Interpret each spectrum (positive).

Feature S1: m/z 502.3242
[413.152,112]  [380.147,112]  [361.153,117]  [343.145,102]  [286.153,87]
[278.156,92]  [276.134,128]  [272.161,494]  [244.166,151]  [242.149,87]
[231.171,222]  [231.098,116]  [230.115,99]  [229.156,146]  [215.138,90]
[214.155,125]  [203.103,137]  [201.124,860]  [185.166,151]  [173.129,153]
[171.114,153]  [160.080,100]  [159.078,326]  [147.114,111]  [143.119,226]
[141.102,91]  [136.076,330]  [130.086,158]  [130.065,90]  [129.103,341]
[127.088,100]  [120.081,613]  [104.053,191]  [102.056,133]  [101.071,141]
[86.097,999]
C23H44N5O7+; most likely C23H43N5O7 as [M+H]+. No structure assigned. Estimated probability 0.73. RT = 4.1 min.
Peak assignments: 86.097 = C5H12N+ | 101.071 = C4H9N2O+ | 102.056 = C4H8NO2+ | 127.088 = C6H11N2O+ | 130.065 = C9H8N+ | 130.086 = C6H12NO2+ | 136.076 = C8H10NO+ | 141.102 = C7H13N2O+ | 143.119 = C7H15N2O+ | 147.114 = C6H15N2O2+ | 159.078 = C6H11N2O3+ | 171.114 = C8H15N2O2+ | 173.129 = C8H17N2O2+ | 185.166 = C10H21N2O+ | 201.124 = C9H17N2O3+ | 214.155 = C10H20N3O2+ | 229.156 = C11H21N2O3+ | 230.115 = C9H16N3O4+ | 231.098 = C9H15N2O5+ | 231.171 = C11H23N2O3+ | 244.166 = C11H22N3O3+ | 272.161 = C12H22N3O4+ | 276.134 = C14H18N3O3+ | 286.153 = C11H20N5O4+

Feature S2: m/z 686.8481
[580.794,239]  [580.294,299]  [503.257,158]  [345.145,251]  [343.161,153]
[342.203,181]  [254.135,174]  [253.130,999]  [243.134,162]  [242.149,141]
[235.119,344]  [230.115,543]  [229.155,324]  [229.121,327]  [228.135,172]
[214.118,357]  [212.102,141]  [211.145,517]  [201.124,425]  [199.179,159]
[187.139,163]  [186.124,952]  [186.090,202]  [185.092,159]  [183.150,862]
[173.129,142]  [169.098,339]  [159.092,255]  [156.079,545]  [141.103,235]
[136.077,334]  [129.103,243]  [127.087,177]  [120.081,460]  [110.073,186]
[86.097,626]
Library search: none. No confident formula. Small ions: 136.077 C8H10NO+, 86.097 C5H12N+. Often a marker: 136.077 (tyrosine immonium), 86.097 (leucine or isoleucine immonium); isomers are possible. RT = 4.0 min

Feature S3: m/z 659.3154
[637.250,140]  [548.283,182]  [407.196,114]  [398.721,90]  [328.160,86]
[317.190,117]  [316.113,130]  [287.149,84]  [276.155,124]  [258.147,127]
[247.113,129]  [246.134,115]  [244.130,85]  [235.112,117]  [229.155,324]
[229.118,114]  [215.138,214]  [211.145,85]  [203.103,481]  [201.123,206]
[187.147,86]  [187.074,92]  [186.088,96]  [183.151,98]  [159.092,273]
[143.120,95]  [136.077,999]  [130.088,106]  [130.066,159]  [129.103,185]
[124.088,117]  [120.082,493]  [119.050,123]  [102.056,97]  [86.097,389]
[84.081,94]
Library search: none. No confident formula. Small ions: 130.088 C6H12NO2+, 130.066 C9H8N+, 102.056 C4H8NO2+, 86.097 C5H12N+, 84.081 C5H10N+. Often a marker: 130.066 (indole methylene), 86.097 (leucine or isoleucine immonium); isomers are possible. RT = 4.1 min

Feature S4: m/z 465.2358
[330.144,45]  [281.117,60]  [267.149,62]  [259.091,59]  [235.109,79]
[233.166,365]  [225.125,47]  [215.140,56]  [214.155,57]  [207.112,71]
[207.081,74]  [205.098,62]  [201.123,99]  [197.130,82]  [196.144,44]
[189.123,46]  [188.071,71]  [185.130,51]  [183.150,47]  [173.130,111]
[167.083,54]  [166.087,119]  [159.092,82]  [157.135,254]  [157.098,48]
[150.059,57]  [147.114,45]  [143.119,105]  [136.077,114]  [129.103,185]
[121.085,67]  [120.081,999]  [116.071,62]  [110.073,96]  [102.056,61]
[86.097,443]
Ion formula probably C22H33N4O7+. Estimated probability 0.56. RT = 4.0 min.
Peak assignments: 86.097 = C5H12N+ | 102.056 = C4H8NO2+ | 110.073 = C5H8N3+ | 116.071 = C5H10NO2+ | 136.077 = C8H10NO+ | 143.119 = C7H15N2O+ | 147.114 = C6H15N2O2+ | 157.098 = C7H13N2O2+ | 157.135 = C8H17N2O+ | 159.092 = C10H11N2+ | 166.087 = C9H12NO2+ | 167.083 = C8H11N2O2+ | 173.130 = C8H17N2O2+ | 183.150 = C10H19N2O+ | 185.130 = C9H17N2O2+ | 188.071 = C11H10NO2+ | 196.144 = C10H18N3O+ | 197.130 = C10H17N2O2+ | 201.123 = C9H17N2O3+ | 205.098 = C11H13N2O2+ | 207.081 = C15H11O+ | 214.155 = C10H20N3O2+ | 215.140 = C10H19N2O3+ | 225.125 = C11H17N2O3+ | 233.166 = C14H21N2O+ | 235.109 = C12H15N2O3+

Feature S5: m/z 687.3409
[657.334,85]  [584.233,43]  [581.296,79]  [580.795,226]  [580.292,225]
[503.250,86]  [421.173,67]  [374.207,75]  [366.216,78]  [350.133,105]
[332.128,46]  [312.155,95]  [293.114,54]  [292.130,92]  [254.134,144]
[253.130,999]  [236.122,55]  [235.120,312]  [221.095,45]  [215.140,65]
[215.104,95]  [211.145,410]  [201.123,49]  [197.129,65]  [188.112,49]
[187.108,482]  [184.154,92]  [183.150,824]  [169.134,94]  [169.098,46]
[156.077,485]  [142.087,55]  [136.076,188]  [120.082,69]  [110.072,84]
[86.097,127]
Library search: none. No confident formula. Small ions: 86.097 C5H12N+. RT = 4.1 min

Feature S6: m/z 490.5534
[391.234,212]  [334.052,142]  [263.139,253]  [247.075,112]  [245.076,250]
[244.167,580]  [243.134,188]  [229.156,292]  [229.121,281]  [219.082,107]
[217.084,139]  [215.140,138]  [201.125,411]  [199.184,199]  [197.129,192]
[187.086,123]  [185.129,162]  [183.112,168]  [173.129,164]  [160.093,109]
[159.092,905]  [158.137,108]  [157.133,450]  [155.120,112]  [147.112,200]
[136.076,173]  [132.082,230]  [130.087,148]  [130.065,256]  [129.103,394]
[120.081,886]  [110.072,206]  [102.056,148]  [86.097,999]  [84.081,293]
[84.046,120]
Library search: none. No confident formula. Small ions: 159.092 C10H11N2+, 155.120 C8H15N2O+, 132.082 C9H10N+, 130.087 C6H12NO2+, 130.065 C9H8N+, 102.056 C4H8NO2+, 86.097 C5H12N+, 84.081 C5H10N+, 84.046 C4H6NO+. Often a marker: 159.092 (tryptophan immonium), 130.065 (indole methylene), 86.097 (leucine or isoleucine immonium); isomers are possible. RT = 4.2 min

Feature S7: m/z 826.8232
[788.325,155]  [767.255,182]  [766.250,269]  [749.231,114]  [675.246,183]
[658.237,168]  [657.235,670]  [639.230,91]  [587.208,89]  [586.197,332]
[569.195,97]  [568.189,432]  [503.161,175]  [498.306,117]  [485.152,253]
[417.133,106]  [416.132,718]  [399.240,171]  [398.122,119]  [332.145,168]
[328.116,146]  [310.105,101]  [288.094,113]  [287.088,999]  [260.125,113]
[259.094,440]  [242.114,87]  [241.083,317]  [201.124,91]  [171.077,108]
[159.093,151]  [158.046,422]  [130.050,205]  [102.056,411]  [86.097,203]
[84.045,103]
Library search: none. No confident formula. Small ions: 159.093 C10H11N2+, 102.056 C4H8NO2+, 86.097 C5H12N+, 84.045 C4H6NO+. Often a marker: 159.093 (tryptophan immonium), 86.097 (leucine or isoleucine immonium); isomers are possible. RT = 4.1 min

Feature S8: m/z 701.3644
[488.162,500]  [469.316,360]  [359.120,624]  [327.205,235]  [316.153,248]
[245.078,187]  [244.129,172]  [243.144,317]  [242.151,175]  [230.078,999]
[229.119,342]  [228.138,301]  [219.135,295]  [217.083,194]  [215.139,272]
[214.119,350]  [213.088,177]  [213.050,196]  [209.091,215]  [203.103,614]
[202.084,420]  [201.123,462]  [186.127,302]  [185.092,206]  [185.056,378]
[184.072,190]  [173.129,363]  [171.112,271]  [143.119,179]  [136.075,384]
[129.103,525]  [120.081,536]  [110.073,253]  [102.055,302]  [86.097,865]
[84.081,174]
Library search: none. No confident formula. Small ions: 102.055 C4H8NO2+, 86.097 C5H12N+, 84.081 C5H10N+. Often a marker: 84.081 (lysine or pipecolate immonium); isomers are possible. RT = 4.1 min

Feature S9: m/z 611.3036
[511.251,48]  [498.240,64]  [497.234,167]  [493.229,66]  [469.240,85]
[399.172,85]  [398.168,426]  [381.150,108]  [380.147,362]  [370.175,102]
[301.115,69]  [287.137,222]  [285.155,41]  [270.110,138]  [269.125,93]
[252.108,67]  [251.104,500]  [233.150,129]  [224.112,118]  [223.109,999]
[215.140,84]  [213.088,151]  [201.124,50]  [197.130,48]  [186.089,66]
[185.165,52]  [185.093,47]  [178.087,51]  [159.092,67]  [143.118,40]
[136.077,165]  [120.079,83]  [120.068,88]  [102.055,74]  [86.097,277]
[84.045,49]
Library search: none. No confident formula. Small ions: 102.055 C4H8NO2+, 86.097 C5H12N+. Often a marker: 86.097 (leucine or isoleucine immonium); isomers are possible. RT = 4.1 min

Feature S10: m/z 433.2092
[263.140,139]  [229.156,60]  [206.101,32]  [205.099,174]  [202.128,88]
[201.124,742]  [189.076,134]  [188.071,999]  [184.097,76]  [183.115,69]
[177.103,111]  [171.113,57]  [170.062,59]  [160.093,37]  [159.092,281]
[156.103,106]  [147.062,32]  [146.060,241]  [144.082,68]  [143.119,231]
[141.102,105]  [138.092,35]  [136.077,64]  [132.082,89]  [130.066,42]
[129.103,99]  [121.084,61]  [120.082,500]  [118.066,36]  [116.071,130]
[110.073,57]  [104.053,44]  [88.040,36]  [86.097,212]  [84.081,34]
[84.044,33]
C21H29N4O6+; most likely C21H28N4O6 as [M+H]+. No structure assigned. Estimated probability 0.86. RT = 4.1 min.
Ranked candidates for C21H28N4O6 [M+H]+: 0.21 CC(C)CC(NC(=O)C(N)CC(=O)O)C(=O)NC(Cc1c[nH]c2ccccc12)C(=O)O | 0.09 CCC(C)C(NC(=O)C(N)CC(=O)O)C(=O)NC(Cc1c[nH]c2ccccc12)C(=O)O | 0.70 something else
Peak assignments: 86.097 = C5H12N+ | 110.073 = C5H8N3+ | 116.071 = C5H10NO2+ | 130.066 = C9H8N+ | 132.082 = C9H10N+ | 136.077 = C8H10NO+ | 141.102 = C7H13N2O+ | 143.119 = C7H15N2O+ | 144.082 = C10H10N+ | 146.060 = C9H8NO+ | 156.103 = C8H14NO2+ | 159.092 = C10H11N2+ | 171.113 = C8H15N2O2+ | 177.103 = C10H13N2O+ | 183.115 = C9H15N2O2+ | 184.097 = C9H14NO3+ | 188.071 = C11H10NO2+ | 201.124 = C9H17N2O3+ | 205.099 = C11H13N2O2+ | 229.156 = C11H21N2O3+ | 263.140 = C14H19N2O3+

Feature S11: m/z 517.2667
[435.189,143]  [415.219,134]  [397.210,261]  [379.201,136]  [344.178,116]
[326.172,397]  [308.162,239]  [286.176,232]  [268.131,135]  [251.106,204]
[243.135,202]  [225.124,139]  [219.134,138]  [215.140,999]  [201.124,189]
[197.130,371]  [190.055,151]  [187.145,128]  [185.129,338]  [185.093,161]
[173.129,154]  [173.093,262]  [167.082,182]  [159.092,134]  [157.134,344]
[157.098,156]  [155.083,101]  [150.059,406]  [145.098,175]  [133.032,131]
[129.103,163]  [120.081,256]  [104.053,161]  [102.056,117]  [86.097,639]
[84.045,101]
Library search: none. No confident formula. Small ions: 159.092 C10H11N2+, 145.098 C6H13N2O2+, 102.056 C4H8NO2+, 86.097 C5H12N+, 84.045 C4H6NO+. Often a marker: 86.097 (leucine or isoleucine immonium); isomers are possible. RT = 4.0 min

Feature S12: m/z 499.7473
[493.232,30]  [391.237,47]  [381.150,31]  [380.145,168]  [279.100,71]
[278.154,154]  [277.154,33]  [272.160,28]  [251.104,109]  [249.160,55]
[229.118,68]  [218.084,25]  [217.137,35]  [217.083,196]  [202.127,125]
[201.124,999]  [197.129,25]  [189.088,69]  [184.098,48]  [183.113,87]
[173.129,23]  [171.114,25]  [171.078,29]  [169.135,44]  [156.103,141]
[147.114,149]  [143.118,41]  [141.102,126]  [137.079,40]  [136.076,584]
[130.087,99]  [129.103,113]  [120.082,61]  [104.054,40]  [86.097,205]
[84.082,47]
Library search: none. No confident formula. Small ions: 86.097 C5H12N+. Often a marker: 86.097 (leucine or isoleucine immonium); isomers are possible. RT = 4.1 min

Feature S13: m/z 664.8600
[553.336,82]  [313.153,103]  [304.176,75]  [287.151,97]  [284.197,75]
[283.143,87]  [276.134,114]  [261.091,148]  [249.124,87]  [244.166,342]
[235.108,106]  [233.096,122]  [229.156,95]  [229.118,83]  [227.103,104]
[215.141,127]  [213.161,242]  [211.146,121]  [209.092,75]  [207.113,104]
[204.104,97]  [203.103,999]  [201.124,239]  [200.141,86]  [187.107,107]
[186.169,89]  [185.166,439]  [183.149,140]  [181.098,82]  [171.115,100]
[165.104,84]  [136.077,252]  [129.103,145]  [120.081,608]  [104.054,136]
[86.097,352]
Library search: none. No confident formula. Small ions: 86.097 C5H12N+. Often a marker: 86.097 (leucine or isoleucine immonium); isomers are possible. RT = 4.1 min

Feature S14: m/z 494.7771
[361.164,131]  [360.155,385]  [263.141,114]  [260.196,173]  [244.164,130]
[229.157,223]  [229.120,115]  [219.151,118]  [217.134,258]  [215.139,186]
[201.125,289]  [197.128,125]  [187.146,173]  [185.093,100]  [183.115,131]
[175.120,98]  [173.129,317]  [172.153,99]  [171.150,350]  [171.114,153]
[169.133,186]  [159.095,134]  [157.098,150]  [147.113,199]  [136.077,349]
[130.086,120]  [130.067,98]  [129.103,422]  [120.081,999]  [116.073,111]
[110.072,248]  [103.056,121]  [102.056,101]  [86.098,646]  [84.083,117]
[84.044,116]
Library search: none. No confident formula. Small ions: 147.113 C6H15N2O2+, 136.077 C8H10NO+, 130.067 C9H8N+, 103.056 C8H7+, 102.056 C4H8NO2+, 86.098 C5H12N+, 84.044 C4H6NO+. Often a marker: 136.077 (tyrosine immonium), 86.098 (leucine or isoleucine immonium); isomers are possible. RT = 4.0 min

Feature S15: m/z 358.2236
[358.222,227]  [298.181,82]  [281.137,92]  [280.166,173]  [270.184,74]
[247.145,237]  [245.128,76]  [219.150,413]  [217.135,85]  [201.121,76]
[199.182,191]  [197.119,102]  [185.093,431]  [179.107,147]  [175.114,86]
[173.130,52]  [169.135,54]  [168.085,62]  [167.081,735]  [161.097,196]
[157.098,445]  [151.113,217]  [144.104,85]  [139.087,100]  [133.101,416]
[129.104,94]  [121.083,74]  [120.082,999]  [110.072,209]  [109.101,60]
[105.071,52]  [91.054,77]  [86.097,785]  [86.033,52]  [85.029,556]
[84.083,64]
Probably CAR 11:2;O2, C18H31NO6, as [M+H]+. This scan alone may not settle the call. Estimated probability 0.74. RT = 4.2 min.
Peak assignments: 85.029 = C4H5O2+ | 86.097 = C5H12N+ | 91.054 = C7H7+ | 105.071 = C8H9+ | 109.101 = C8H13+ | 133.101 = C10H13+ | 151.113 = C10H15O+ | 161.097 = C11H13O+ | 175.114 = C12H15O+ | 179.107 = C11H15O2+ | 197.119 = C11H17O3+ | 280.166 = C16H24O4+• | 358.222 = C18H32NO6+ precursor

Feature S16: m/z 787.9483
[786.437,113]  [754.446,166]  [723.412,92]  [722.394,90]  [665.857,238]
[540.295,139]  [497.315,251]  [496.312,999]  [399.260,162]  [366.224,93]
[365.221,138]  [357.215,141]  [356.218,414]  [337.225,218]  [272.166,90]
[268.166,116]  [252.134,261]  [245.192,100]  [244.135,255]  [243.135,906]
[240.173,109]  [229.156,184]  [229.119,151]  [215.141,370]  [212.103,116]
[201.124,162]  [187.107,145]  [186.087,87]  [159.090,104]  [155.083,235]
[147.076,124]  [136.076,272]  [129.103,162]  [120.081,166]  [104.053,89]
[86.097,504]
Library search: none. No confident formula. Small ions: 147.076 C5H11N2O3+, 86.097 C5H12N+. Often a marker: 86.097 (leucine or isoleucine immonium); isomers are possible. RT = 4.1 min

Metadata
Species: Kyphosus
Instrument: maXis
Study design: Untargeted LC-MS/MS of digesta from gut subsections of Kyphosus fish (stomach, midgut, hindgut, pyloric caeca) to describe how gut metabolomes change along the gastrointestinal tract. The design is observational, with five fish sampled at several gut positions, paired with 16S microbiota profiling.
Method: polar C18, ESI positive, DDA, maXis HD
Gut section: pyloric caeca
Extract: 50% MeOH/H2O
Material: gut digesta
Project: Fishgut Samples from Kona June 2019
MassIVE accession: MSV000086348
